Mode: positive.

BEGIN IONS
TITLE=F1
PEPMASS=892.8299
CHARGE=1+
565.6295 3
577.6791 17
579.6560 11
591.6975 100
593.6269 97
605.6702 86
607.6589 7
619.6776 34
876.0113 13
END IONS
Ion formula C56H110NO6+; adduct and structure open. A better scan would help confirm this. tR 29.3 min.

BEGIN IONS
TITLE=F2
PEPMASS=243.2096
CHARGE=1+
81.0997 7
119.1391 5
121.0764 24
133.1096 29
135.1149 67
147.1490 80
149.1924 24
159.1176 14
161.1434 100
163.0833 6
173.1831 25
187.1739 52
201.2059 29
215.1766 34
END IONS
Ion formula C18H27+; adduct and structure open. A better scan would help confirm this. Much of the strong signal is not assigned to this ion. tR 29.5 min.

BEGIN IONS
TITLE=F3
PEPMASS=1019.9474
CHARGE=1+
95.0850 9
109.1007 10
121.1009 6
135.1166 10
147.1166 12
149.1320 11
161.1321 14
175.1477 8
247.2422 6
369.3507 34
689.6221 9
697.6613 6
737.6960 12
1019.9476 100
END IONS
C72H123O2+; most likely C72H122O2 as [M+H]+. No structure assigned. A better scan would help confirm this. tR 29.6 min.
Structure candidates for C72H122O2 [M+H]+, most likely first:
25% CC(C)CCCC(C)C1CCC2C3CC=C4CC(CCCCCCCCC=CCCCCCCCC(=O)OC5CCC6(C)C(=CCC7C6CCC6(C)C(C(C)CCCC(C)C)CCC76)C5)CCC4(C)C3CCC12C
75% something else
Annotated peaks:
m/z 1019.9476 C72H123O2+ precursor
m/z 737.6960 C54H89+
m/z 697.6613 C51H85+
m/z 689.6221 C48H81O2+
m/z 369.3507 C27H45+
m/z 247.2422 C18H31+
m/z 175.1477 C13H19+
m/z 161.1321 C12H17+
m/z 149.1320 C11H17+
m/z 147.1166 C11H15+
m/z 135.1166 C10H15+
m/z 121.1009 C9H13+
m/z 109.1007 C8H13+
m/z 95.0850 C7H11+

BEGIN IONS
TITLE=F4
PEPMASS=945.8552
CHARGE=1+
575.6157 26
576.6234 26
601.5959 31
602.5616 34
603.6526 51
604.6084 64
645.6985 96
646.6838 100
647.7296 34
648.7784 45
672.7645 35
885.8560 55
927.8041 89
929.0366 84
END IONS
Best ion formula, uncertain: C59H113N2O6+. This ion alone may not settle the call. tR 29.0 min.

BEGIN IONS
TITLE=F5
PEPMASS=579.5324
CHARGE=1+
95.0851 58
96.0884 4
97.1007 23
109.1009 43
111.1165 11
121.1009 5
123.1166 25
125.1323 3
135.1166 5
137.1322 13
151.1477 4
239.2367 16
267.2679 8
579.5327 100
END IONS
Best ion formula, uncertain: C37H71O4+. tR 29.0 min.
Annotated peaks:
m/z 579.5327 C37H71O4+ precursor
m/z 267.2679 C18H35O+
m/z 239.2367 C16H31O+
m/z 151.1477 C11H19+
m/z 137.1322 C10H17+
m/z 135.1166 C10H15+
m/z 125.1323 C9H17+
m/z 123.1166 C9H15+
m/z 121.1009 C9H13+
m/z 111.1165 C8H15+
m/z 109.1009 C8H13+
m/z 97.1007 C7H13+
m/z 95.0851 C7H11+

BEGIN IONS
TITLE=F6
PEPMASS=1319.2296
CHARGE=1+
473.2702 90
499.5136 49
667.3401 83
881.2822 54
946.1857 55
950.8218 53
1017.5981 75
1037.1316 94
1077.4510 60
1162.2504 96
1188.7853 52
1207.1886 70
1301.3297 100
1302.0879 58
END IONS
Best ion formula, uncertain: C90H160NO4+. This ion alone may not settle the call. tR 29.4 min.

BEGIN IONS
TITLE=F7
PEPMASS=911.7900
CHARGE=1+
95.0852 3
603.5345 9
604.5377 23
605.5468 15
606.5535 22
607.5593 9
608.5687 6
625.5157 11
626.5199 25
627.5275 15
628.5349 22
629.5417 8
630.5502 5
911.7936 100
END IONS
Best ion formula, uncertain: C57H106NaO6+. tR 29.1 min.

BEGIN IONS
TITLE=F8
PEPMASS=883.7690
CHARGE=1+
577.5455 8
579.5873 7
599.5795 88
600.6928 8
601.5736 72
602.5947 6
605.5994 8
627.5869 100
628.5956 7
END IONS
Ion formula C55H104NaO6+; adduct and structure open. A better scan would help confirm this. tR 29.0 min.

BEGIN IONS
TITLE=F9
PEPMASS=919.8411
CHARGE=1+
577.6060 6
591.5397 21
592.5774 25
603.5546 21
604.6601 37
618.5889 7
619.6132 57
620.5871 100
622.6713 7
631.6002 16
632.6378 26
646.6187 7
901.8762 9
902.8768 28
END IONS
Best ion formula, uncertain: C57H111N2O6+. This ion alone may not settle the call. tR 29.0 min.

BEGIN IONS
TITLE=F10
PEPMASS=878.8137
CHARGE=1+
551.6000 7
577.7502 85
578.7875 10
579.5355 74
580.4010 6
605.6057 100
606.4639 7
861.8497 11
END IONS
Best ion formula, uncertain: C55H108NO6+. tR 28.8 min.

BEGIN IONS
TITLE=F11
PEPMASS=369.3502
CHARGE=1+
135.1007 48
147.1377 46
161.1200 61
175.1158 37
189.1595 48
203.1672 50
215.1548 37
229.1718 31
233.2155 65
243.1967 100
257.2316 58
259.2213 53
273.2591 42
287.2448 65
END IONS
Best ion formula, uncertain: C27H45+. A better scan would help confirm this. Much of the strong signal is not assigned to this ion. tR 29.2 min.

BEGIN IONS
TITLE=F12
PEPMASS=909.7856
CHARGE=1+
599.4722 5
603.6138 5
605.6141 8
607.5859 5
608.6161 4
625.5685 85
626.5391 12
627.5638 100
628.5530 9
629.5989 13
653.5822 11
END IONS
Ion formula C57H106NaO6+; adduct and structure open. A better scan would help confirm this. tR 29.2 min.

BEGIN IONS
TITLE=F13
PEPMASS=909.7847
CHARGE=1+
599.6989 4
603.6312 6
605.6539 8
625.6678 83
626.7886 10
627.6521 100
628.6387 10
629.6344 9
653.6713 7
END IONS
Ion formula C57H106NaO6+; adduct and structure open. A better scan would help confirm this. tR 29.0 min.

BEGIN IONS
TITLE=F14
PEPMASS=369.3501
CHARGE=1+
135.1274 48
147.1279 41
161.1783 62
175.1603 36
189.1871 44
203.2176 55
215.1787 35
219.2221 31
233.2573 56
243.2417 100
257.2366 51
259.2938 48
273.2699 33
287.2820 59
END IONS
Ion formula C27H45+; adduct and structure open. A better scan would help confirm this. Much of the strong signal is not assigned to this ion. tR 29.0 min.

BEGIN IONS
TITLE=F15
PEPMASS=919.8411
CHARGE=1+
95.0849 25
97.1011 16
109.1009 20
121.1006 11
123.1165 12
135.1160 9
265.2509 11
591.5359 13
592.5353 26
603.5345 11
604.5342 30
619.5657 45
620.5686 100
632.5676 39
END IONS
Best ion formula, uncertain: C57H111N2O6+. This ion alone may not settle the call. tR 29.0 min.
Annotated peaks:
m/z 619.5657 C40H75O4+
m/z 603.5345 C39H71O4+
m/z 591.5359 C38H71O4+
m/z 265.2509 C18H33O+
m/z 135.1160 C10H15+
m/z 123.1165 C9H15+
m/z 121.1006 C9H13+
m/z 109.1009 C8H13+
m/z 97.1011 C7H13+
m/z 95.0849 C7H11+

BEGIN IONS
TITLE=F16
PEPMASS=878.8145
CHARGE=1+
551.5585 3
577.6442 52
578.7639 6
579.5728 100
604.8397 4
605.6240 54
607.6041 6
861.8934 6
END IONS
Ion formula C55H108NO6+; adduct and structure open. A better scan would help confirm this. tR 29.1 min.

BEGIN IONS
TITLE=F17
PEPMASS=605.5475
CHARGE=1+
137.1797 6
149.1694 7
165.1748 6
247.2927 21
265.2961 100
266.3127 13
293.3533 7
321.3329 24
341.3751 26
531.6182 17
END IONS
Ion formula C39H73O4+; adduct and structure open. A better scan would help confirm this. tR 28.9 min.

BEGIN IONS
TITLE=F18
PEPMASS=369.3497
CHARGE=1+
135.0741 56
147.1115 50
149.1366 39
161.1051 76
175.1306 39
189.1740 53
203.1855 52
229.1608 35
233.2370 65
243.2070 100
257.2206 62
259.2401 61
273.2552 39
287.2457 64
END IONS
Best ion formula, uncertain: C27H45+. A better scan would help confirm this. Much of the strong signal is not assigned to this ion. tR 28.9 min.

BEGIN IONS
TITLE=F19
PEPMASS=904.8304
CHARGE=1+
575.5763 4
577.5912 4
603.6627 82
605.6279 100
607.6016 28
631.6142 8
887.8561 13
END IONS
Ion formula C57H110NO6+; adduct and structure open. A better scan would help confirm this. tR 29.1 min.

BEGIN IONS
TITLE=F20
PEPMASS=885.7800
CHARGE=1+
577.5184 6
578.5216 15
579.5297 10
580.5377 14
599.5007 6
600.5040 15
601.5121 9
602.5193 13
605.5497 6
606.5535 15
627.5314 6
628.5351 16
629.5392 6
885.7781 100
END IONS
No confident formula. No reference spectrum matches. tR 28.9 min.

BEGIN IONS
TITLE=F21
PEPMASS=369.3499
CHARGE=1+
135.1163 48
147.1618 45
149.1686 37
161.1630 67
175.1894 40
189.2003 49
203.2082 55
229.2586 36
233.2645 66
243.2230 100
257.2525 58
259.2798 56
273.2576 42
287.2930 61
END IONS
Ion formula C27H45+; adduct and structure open. A better scan would help confirm this. Much of the strong signal is not assigned to this ion. tR 29.4 min.

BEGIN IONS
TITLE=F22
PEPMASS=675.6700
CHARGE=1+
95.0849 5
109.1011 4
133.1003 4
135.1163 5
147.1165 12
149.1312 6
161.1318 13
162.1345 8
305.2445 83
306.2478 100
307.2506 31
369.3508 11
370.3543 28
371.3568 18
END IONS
Low-mass fragments fit 161.1318 C12H17+, 147.1165 C11H15+, 95.0849 C7H11+. No confident formula. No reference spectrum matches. tR 29.4 min.

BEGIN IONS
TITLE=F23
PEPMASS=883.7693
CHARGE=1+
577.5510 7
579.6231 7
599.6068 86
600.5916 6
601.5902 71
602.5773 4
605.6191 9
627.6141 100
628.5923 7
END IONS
Ion formula C55H104NaO6+; adduct and structure open. Likely class: Glycerolipids. A better scan would help confirm this. tR 28.9 min.
Annotated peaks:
m/z 605.6191 C41H81O2+
m/z 599.6068 C40H80NaO+
m/z 577.5510 C36H74NaO3+

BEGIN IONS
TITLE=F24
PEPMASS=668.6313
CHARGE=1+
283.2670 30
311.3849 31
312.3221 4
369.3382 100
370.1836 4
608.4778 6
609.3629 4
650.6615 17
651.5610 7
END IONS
Best ion formula, uncertain: C45H82NO2+. A better scan would help confirm this. tR 29.4 min.
Annotated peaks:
m/z 369.3382 C26H43N+•

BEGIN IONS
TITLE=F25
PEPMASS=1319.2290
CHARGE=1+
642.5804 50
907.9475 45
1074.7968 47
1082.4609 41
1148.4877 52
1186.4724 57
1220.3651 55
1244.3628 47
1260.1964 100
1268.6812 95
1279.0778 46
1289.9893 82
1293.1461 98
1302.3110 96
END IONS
Best ion formula, uncertain: C90H160NO4+. This ion alone may not settle the call. Much of the strong signal is not assigned to this ion. tR 29.4 min.

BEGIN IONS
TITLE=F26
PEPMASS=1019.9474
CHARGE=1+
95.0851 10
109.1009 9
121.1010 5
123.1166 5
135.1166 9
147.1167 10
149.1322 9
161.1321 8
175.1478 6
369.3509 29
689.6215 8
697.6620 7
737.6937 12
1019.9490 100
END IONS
Tentatively CC(C)CCCC(C)C1CCC2C3CC=C4CC(CCCCCCCCC=CCCCCCCCC(=O)OC5CCC6(C)C(=CCC7C6CCC6(C)C(C(C)CCCC(C)C)CCC76)C5)CCC4(C)C3CCC12C or a related isomer (C72H122O2, [M+H]+). Likely class: Steroids and steroid derivatives. tR 29.4 min.
Structure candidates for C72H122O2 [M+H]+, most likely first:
40% CC(C)CCCC(C)C1CCC2C3CC=C4CC(CCCCCCCCC=CCCCCCCCC(=O)OC5CCC6(C)C(=CCC7C6CCC6(C)C(C(C)CCCC(C)C)CCC76)C5)CCC4(C)C3CCC12C
60% something else
Annotated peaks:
m/z 1019.9490 C72H123O2+ precursor
m/z 737.6937 C54H89+
m/z 697.6620 C51H85+
m/z 689.6215 C48H81O2+
m/z 369.3509 C27H45+
m/z 175.1478 C13H19+
m/z 161.1321 C12H17+
m/z 149.1322 C11H17+
m/z 147.1167 C11H15+
m/z 135.1166 C10H15+
m/z 123.1166 C9H15+
m/z 121.1010 C9H13+
m/z 109.1009 C8H13+
m/z 95.0851 C7H11+

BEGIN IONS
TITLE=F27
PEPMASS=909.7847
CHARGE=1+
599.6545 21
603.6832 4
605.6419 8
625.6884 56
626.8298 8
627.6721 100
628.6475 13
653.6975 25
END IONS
Ion formula C57H106NaO6+; adduct and structure open. A better scan would help confirm this. tR 28.8 min.

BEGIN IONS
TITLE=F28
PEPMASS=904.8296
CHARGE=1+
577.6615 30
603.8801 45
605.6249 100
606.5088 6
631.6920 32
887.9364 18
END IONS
Best ion formula, uncertain: C57H110NO6+. tR 28.8 min.

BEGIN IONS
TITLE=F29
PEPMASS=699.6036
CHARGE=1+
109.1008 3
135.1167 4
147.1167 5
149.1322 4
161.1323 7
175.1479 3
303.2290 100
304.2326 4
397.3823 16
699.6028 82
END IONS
[M+Na]+ of C47H80O2; probably SE 29:1/18:2, CCCCCC=CCC=CCCCCCCCC(=O)OC1CCC2(C)C(=CCC3C2CCC2(C)C(C(C)CCC(CC)C(C)C)CCC32)C1 or a near isomer. Likely class: Steroids and steroid derivatives. tR 29.2 min.
Structure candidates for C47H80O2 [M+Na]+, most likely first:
78% SE 29:1/18:2, CCCCCC=CCC=CCCCCCCCC(=O)OC1CCC2(C)C(=CCC3C2CCC2(C)C(C(C)CCC(CC)C(C)C)CCC32)C1
22% something else
Annotated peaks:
m/z 699.6028 C47H80NaO2+ precursor
m/z 397.3823 C29H49+
m/z 303.2290 C18H32NaO2+
m/z 161.1323 C12H17+
m/z 147.1167 C11H15+

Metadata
Acquired on: LTQ Velos ETD
This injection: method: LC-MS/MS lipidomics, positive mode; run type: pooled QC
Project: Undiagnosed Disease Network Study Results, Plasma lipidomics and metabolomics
